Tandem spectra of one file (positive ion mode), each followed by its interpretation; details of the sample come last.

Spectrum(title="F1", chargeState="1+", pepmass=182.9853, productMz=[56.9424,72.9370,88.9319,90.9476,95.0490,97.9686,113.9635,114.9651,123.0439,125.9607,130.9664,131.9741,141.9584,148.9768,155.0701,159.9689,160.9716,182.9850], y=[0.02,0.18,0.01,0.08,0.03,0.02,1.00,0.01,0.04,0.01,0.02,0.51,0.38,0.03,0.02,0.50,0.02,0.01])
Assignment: Reads as inorganic or metal-containing ion. tR 13 s.

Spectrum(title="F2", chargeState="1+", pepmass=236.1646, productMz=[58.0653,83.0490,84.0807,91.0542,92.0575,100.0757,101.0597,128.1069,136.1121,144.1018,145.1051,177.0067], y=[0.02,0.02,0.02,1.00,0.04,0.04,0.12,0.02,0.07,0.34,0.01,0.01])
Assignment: Candidate ion formulas, none certain: C14H22NO2+ (88% of fragment height). If right, neutral C14H21NO2, [M+H]+. If C14H22NO2+: assigned ions: 144.1018 C7H14NO2+, 136.1121 C9H14N+, 101.0597 C5H9O2+, 91.0542 C7H7+. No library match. tR 18 s.

Spectrum(title="F3", chargeState="1+", pepmass=316.2119, productMz=[57.0702,81.0699,84.0807,85.0648,99.0440,102.0913,115.0388,123.1167,144.0655,159.0651,176.0917,184.1697,216.1229,217.1264,257.1106,260.1490,278.9875,316.2116], y=[0.02,0.01,0.03,0.04,0.02,0.04,0.03,0.04,0.02,0.13,0.18,0.01,0.65,0.04,0.01,0.01,0.01,1.00], ion=["","","C5H10N+","C5H9O+","","C5H12NO+","C5H7O3+","C9H15+","","C7H11O4+","C7H14NO4+","","C10H18NO4+","","","","","C16H30NO5+ precursor"])
Assignment: Tentatively COC(=O)CCC(=O)OCCN1C(C)(C)CC(O)CC1(C)C (C16H29NO5, [M+H]+). tR 18 s.
Structure candidates for C16H29NO5 [M+H]+, most likely first: 65% COC(=O)CCC(=O)OCCN1C(C)(C)CC(O)CC1(C)C | 6% C=C(CC(=O)OC)OOCCN1C(C)(C)CC(O)CC1(C)C | 3% COC(=O)CCC(=O)OCCN1C(C)(C)CCC(O)C1(C)C | 26% not listed

Spectrum(title="F4", chargeState="1+", pepmass=284.2069, productMz=[81.0699,85.0285,89.0597,95.0856,99.0441,107.0701,110.0714,133.0859,151.0962,152.0567,156.0767,164.9204,177.1123,195.1234,239.1488,240.1523,253.0858,284.2095], y=[0.02,0.02,0.58,0.03,0.03,0.03,0.04,0.46,0.04,0.58,0.04,0.04,0.09,0.04,1.00,0.06,0.07,0.02], ion=["","","C4H9O2+","","","","","C6H13O3+","","","","","","","C10H23O6+ loss of C2H7N","","","C12H30NO6+ precursor"])
Assignment: Tentative composition C12H30NO6+. tR 21 s.
Structure candidates for C12H26O6 [M+NH4]+, most likely first: 26% 3,6,9,12,15-Pentaoxaheptadecan-1-ol, CCOCCOCCOCCOCCOCCO | 74% not listed

Spectrum(title="F5", chargeState="1+", pepmass=239.1489, productMz=[87.0441,89.0597,91.0542,105.0336,107.0492,107.0702,132.1019,133.0859,144.9976,151.0968,163.0753,170.0296,171.0130,174.9914,177.1122,193.0020,195.1228,239.1479], y=[0.05,1.00,0.22,0.04,0.13,0.05,0.10,0.49,0.07,0.05,0.04,0.03,0.07,0.03,0.05,0.05,0.20,0.19], ion=["C4H7O2+","C4H9O2+","C7H7+","","C7H7O+","C4H11O3+","","C6H13O3+","","C6H15O4+ loss of C4H8O2","","","","","C8H17O4+ loss of C2H6O2","","C8H19O5+ loss of C2H4O","C10H23O6+ precursor"])
Assignment: [M+H]+ of C10H22O6; a weak lead is pentaethylene glycol, OCCOCCOCCOCCOCCO or something close to it. Likely class: Organooxygen compounds. tR 21 s.
Structure candidates for C10H22O6 [M+H]+, most likely first: 43% pentaethylene glycol, OCCOCCOCCOCCOCCO | 57% not listed

Spectrum(title="F6", chargeState="1+", pepmass=206.1389, productMz=[58.0654,60.0446,74.0236,76.0757,87.0440,88.0393,91.0542,101.0233,102.0550,106.0499,142.0498,146.0449,160.0604,170.0448,170.1175,188.0552,188.1281,206.1379], y=[0.11,0.18,0.09,0.99,0.09,0.11,0.09,0.15,0.28,0.22,0.27,0.14,0.24,0.07,0.17,0.08,0.38,1.00], ion=["C3H8N+","C2H6NO+","C2H4NO2+","C3H10NO+","C4H7O2+","C3H6NO2+","C7H7+","C4H5O3+","C4H8NO2+","C3H8NO3+","","","","","C9H16NO2+ loss of 2 H2O","","C9H18NO3+ loss of H2O","C9H20NO4+ precursor"])
Assignment: [M+H]+ of C9H19NO4; probably Dexpanthenol, CC(C)(CO)C(O)C(=O)NCCCO or a near isomer. tR 22 s.
Structure candidates for C9H19NO4 [M+H]+, most likely first: 49% Dexpanthenol, CC(C)(CO)C(O)C(=O)NCCCO | 51% not listed

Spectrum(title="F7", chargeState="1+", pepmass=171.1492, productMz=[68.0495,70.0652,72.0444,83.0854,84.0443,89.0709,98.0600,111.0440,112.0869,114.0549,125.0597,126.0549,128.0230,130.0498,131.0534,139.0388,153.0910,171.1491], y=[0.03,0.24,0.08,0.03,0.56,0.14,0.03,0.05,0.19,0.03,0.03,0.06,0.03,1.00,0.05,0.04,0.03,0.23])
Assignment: Tentative composition C9H19N2O+. tR 23 s.

Spectrum(title="F8", chargeState="1+", pepmass=240.1806, productMz=[87.0441,89.0597,90.0630,95.0855,99.0440,107.0702,123.0440,133.0859,134.0892,144.9974,148.0753,151.0964,165.0543,171.0130,177.1123,181.0484,194.0809,195.1228], y=[0.03,1.00,0.07,0.03,0.04,0.06,0.03,0.43,0.05,0.15,0.04,0.05,0.04,0.16,0.07,0.03,0.13,0.59], ion=["","C4H9O2+","","","","C4H11O3+","","","","","","C6H15O4+ loss of C4H11NO","","","C8H17O4+ loss of C2H9NO","","","C8H19O5+ loss of C2H7N"])
Assignment: C10H26NO5+; most likely C10H22O5 as [M+NH4]+. No structure assigned. tR 23 s.
Structure candidates for C10H22O5 [M+NH4]+, most likely first: 21% 3,6,9,12-Tetraoxatetradecan-1-ol, CCOCCOCCOCCOCCO | 79% not listed

Spectrum(title="F9", chargeState="1+", pepmass=298.1860, productMz=[70.0652,85.0283,87.0440,89.0597,99.0439,103.0390,107.0489,121.0859,131.0703,133.0859,147.0654,152.0569,166.0726,207.1226,235.1178,253.1282,256.2632,281.1144], y=[0.08,0.06,0.20,0.26,0.06,0.47,0.07,0.20,0.14,0.32,0.09,0.12,0.10,0.36,0.31,1.00,0.06,0.07], ion=["","C4H5O2+","C4H7O2+","C4H9O2+","C5H7O2+","C4H7O3+","C7H7O+","C5H13O3+","C6H11O3+","C6H13O3+","C6H11O4+","","","C9H19O5+ loss of C3H9NO2","C10H19O6+ loss of C2H9NO","C10H21O7+ loss of C2H7N","",""])
Assignment: C12H28NO7+; most likely C12H24O7 as [M+NH4]+. No structure assigned. A better scan would help confirm this. tR 24 s.

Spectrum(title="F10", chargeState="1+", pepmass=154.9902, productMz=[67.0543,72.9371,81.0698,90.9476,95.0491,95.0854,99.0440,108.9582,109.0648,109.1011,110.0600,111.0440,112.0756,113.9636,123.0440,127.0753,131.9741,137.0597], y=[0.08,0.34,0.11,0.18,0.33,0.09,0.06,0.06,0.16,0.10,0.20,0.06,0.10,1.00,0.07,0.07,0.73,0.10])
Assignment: Reads as iron adduct ion (FeC4H7N2O+). tR 25 s.

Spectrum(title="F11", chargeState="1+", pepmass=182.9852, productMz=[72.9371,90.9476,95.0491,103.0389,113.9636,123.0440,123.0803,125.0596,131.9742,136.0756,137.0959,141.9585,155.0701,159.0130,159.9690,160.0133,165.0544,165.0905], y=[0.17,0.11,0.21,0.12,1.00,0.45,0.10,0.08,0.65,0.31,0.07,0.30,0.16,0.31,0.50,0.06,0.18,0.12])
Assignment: Reads as iron adduct ion (FeC5H7N2O2+). tR 26 s.

Spectrum(title="F12", chargeState="1+", pepmass=316.2117, productMz=[81.0699,84.0807,85.0647,87.0440,99.0441,102.0913,115.0389,123.1167,149.0596,150.0630,159.0650,176.0916,216.1228,217.1263,218.9949,275.0207,293.0312,316.2114], y=[0.02,0.03,0.04,0.04,0.02,0.31,0.03,0.09,0.14,0.11,0.10,0.14,0.50,0.03,0.03,0.03,0.03,1.00], ion=["C6H9+","C5H10N+","C5H9O+","C4H7O2+","C5H7O2+","C5H12NO+","C5H7O3+","C9H15+","C9H9O2+","","C7H11O4+","C7H14NO4+","C10H18NO4+","","","","","C16H30NO5+ precursor"])
Assignment: Tentatively COC(=O)CCC(=O)OCCN1C(C)(C)CC(O)CC1(C)C (C16H29NO5, [M+H]+). tR 29 s.
Structure candidates for C16H29NO5 [M+H]+, most likely first: 61% COC(=O)CCC(=O)OCCN1C(C)(C)CC(O)CC1(C)C | 6% C=C(CC(=O)OC)OOCCN1C(C)(C)CC(O)CC1(C)C | 3% COC(=O)CCC(=O)OCCN1C(C)(C)CCC(O)C1(C)C | 30% not listed

Spectrum(title="F13", chargeState="1+", pepmass=178.1591, productMz=[55.0182,58.0653,73.0284,86.0963,89.0597,91.0541,92.0574,97.0647,105.0698,119.0491,133.0647,133.1012,137.0600,141.0909,142.0942,147.0439,161.0596,178.1588], y=[0.06,0.05,0.12,0.22,0.03,0.60,0.03,0.10,0.03,0.13,0.05,0.03,0.02,0.08,0.03,0.18,0.10,1.00], ion=["","C3H8N+","","C5H12N+ loss of C7H8","","C7H7+ loss of C5H13N","","","C8H9+ loss of C4H11N","","","C10H13+ loss of C2H7N","","","","","","C12H20N+ precursor"])
Assignment: C12H20N+; most likely C12H20N as [M]+. No structure assigned. tR 29 s.
Structure candidates for C12H20N [M]+, most likely first: 43% benzyl-dimethyl-propylazanium, CCC[N+](C)(C)Cc1ccccc1 | 3% benzyl-diethyl-methylazanium, CC[N+](C)(CC)Cc1ccccc1 | 54% not listed

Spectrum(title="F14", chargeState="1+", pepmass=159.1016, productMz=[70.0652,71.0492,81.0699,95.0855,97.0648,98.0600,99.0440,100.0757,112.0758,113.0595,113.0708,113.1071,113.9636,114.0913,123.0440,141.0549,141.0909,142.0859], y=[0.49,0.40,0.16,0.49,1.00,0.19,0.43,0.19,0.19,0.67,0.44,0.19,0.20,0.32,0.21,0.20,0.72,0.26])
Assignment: Losses from the precursor: H2O to 141.0909, C2H6O to 113.0595, CH2O2 + H2O to 95.0855. By mass alone: 141.0909 C8H13O2+, 114.0913 C6H12NO+, 113.1071 C6H13N2+, 113.0708 C5H9N2O+, 113.0595 C6H9O2+, 112.0758 C6H10NO+, 100.0757 C5H10NO+, 99.0440 C5H7O2+, 98.0600 C5H8NO+, 97.0648 C6H9O+, 95.0855 C7H11+, 81.0699 C6H9+, 71.0492 C4H7O+. Formula: undetermined. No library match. tR 30 s.

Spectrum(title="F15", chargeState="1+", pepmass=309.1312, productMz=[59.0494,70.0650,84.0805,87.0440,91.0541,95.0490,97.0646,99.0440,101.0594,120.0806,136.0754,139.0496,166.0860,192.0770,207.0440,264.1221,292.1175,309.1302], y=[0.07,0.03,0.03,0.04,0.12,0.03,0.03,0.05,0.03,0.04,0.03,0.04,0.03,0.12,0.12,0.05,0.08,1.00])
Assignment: By mass alone: 139.0496 C6H7N2O2+, 136.0754 C8H10NO+, 120.0806 C8H10N+, 101.0594 C5H9O2+, 99.0440 C5H7O2+, 97.0646 C6H9O+, 95.0490 C6H7O+, 91.0541 C7H7+, 87.0440 C4H7O2+, 84.0805 C5H10N+, 70.0650 C4H8N+, 59.0494 C3H7O+. Commonly read as 136.0754 (tyrosine immonium), 120.0806 (phenylalanine immonium), 91.0541 (benzyl or tropylium), though other structures fit. Formula: undetermined. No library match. tR 32 s.

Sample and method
Source given for the study: built environment
Mass spectrometer: Q Exactive
Method: C18 positive ESI Q Exactive Plus
Setting: research building
Material: plastic surface swab
Extract: 50% ethanol
Surface location: water_fountain
Study: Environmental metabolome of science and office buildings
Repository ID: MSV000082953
